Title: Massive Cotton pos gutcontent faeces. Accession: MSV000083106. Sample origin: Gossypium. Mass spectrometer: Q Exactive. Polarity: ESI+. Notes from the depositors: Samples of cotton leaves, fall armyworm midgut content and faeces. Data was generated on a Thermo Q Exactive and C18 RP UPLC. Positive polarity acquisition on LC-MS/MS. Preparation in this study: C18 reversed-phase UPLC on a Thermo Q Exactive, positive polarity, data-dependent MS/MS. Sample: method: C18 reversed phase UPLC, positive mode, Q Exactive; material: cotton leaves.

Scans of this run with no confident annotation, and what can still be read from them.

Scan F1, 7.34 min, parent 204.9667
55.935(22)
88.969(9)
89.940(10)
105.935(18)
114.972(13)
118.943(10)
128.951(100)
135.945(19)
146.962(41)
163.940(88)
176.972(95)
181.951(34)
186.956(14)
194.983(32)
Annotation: Likely inorganic or metal-containing ion.

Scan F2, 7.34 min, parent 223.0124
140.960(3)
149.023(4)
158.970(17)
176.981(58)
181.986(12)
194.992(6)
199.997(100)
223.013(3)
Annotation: Likely metal adduct ion.

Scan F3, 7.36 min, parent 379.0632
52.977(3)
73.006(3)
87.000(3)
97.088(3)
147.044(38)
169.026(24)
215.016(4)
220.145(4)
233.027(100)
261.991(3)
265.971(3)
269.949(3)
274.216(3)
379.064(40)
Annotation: [M+Na]+ of C15H16O10; best candidate, uncertain: Coumaroyl + C6H9O8, O=C(C=Cc1ccc(O)cc1)OC(C(=O)O)C(O)C(O)C(O)C(=O)O.
Structure candidates for C15H16O10 [M+Na]+, most likely first: Coumaroyl + C6H9O8, O=C(C=Cc1ccc(O)cc1)OC(C(=O)O)C(O)C(O)C(O)C(=O)O, p=0.65; none of these, p=0.35

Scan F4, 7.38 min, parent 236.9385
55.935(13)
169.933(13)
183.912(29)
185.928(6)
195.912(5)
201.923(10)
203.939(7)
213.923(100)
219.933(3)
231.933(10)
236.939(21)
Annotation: Likely inorganic or metal-containing ion.

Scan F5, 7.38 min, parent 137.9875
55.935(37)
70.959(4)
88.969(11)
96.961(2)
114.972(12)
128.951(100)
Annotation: Likely inorganic or metal-containing ion.

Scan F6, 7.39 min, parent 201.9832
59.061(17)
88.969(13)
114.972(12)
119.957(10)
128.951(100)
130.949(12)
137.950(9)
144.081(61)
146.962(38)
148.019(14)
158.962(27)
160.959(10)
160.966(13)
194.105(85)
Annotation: Likely inorganic or metal-containing ion.

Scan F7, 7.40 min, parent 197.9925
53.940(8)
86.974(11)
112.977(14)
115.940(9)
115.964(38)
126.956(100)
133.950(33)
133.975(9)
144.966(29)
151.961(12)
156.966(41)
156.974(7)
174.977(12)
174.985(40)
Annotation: Likely inorganic or metal-containing ion.

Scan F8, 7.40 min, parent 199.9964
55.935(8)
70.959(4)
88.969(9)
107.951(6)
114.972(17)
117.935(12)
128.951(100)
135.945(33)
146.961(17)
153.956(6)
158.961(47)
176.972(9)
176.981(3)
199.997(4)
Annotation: Likely inorganic or metal-containing ion.

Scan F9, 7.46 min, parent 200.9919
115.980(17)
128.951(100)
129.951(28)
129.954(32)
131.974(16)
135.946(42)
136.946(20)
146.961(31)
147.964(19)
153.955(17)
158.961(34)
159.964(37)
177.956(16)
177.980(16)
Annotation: Likely inorganic or metal-containing ion.

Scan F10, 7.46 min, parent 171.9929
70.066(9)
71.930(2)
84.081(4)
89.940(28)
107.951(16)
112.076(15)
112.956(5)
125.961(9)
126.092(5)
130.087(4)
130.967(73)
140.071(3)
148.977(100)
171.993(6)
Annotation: Likely inorganic or metal-containing ion.

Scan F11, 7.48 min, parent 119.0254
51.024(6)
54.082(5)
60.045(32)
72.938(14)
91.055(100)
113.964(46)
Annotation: Unknown.

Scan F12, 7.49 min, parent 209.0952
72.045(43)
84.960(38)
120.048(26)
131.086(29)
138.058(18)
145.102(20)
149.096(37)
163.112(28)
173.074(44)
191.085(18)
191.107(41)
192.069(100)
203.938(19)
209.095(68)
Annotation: Mass differences fit NH3 to 192.069, H2O to 191.085, 2 H2O to 173.074. Fragments with one fitting formula: 145.102 C11H13+, 131.086 C10H11+, 72.045 C3H6NO+. Tentative formulas, best first: C7H17N2O3S+ 0.10.

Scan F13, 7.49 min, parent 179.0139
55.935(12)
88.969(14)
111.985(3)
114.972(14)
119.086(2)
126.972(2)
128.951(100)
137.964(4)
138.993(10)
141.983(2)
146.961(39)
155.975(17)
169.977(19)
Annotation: Likely inorganic or metal-containing ion.

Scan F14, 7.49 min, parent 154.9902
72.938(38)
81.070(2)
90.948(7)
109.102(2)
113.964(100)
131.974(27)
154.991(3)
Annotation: Likely inorganic or metal-containing ion.

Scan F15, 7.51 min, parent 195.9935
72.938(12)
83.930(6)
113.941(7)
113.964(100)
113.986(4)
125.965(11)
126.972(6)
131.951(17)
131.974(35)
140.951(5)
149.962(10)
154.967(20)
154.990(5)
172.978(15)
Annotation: Likely inorganic or metal-containing ion.

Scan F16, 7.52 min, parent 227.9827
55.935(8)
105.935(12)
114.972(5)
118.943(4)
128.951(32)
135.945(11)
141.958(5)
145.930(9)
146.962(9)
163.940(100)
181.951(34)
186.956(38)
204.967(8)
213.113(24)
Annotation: Likely inorganic or metal-containing ion.

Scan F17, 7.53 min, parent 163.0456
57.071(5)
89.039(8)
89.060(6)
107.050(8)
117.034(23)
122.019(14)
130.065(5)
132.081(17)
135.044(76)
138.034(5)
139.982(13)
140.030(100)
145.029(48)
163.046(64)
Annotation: Fragments with one fitting formula: 130.065 C9H8N+, 89.039 C7H5+.

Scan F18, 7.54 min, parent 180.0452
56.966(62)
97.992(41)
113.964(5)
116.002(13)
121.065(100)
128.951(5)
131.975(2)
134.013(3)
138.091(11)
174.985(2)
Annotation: Probably not a sample metabolite as such: calcium adduct ion, CaC6H10N3O+. This scan alone may not settle the call.

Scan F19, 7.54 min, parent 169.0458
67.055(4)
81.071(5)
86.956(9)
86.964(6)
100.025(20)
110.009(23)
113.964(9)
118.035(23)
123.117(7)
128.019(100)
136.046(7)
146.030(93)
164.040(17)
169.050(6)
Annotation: Probably not a sample metabolite as such: magnesium adduct ion, MgC5H9N2O3+. This scan alone may not settle the call.

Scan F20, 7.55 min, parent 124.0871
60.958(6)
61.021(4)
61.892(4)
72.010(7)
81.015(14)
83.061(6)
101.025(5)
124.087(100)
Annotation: The ion is C6H10N3+. This scan alone may not settle the call.

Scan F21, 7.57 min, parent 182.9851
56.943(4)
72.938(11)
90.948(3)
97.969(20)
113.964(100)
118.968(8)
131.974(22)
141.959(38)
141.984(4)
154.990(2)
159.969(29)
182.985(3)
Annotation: Likely inorganic or metal-containing ion.

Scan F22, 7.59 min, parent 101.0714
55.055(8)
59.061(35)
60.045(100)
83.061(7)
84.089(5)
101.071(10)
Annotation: Mass differences fit C2H2O to 59.061. Ion formula probably C4H9N2O+.

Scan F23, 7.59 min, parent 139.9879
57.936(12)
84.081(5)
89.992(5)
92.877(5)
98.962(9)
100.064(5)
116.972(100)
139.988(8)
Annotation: Likely inorganic or metal-containing ion.

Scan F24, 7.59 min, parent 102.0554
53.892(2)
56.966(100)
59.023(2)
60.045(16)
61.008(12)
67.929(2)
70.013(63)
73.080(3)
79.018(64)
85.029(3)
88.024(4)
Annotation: Mass differences fit C2H2O to 60.045. Ion formula probably C4H8NO2+. Some main peaks are unassigned, so the spectrum may be mixed.

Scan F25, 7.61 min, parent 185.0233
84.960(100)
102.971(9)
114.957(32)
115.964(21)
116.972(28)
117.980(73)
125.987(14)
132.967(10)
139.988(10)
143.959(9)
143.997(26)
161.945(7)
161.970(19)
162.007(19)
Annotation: Likely inorganic or metal-containing ion.

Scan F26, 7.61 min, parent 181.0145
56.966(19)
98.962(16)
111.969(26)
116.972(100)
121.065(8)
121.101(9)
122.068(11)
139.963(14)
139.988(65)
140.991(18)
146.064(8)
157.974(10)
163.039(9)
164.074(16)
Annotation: Likely inorganic or metal-containing ion.

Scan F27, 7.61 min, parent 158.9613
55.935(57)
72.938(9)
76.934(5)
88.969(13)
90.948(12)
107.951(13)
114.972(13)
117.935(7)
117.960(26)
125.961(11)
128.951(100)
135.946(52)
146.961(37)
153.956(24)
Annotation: Likely inorganic or metal-containing ion.

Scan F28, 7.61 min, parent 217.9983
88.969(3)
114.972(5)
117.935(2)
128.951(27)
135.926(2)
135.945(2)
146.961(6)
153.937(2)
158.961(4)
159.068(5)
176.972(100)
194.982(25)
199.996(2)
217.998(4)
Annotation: Likely inorganic or metal-containing ion.

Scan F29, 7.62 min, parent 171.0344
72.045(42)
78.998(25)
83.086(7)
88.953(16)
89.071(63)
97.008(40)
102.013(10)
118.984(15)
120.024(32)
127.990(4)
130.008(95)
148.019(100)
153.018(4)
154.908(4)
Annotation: Unassigned.
